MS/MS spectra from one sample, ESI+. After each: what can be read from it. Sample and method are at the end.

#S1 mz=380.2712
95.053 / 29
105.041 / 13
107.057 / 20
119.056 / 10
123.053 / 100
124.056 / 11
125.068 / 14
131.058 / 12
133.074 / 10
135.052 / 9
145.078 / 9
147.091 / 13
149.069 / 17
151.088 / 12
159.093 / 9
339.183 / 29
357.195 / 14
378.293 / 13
Unassigned. Observed at 32 s.

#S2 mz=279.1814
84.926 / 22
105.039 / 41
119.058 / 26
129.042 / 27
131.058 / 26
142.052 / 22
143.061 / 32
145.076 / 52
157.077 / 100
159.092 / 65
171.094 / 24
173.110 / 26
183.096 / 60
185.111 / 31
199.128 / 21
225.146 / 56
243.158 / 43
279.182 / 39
Unknown. Observed at 133 s.

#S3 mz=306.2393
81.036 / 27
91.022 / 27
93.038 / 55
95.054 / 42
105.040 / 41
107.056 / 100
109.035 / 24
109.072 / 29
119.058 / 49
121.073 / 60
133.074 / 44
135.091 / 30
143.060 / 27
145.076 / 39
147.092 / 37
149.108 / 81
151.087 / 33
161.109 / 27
Not annotated. Observed at 218 s.

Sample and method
Source: Sarcophyton trocheliophorum
Acquired on: maXis
Preparation in this study: Dried coral extracted with dichloromethane-methanol (1:1); reverse phase C18 LC, ESI positive, maXis QTOF; technical replicates and duplicate injections; internal standard added.
Latitude and longitude as deposited: 7.31 N, 134.52 E
Extract: dichloromethane-methanol (1:1)
Method: C18 reverse phase, ESI positive, maXis
Setting: KB Channel
Material: soft coral crude extract
Dataset: Sarcophyton coral samples from Palau
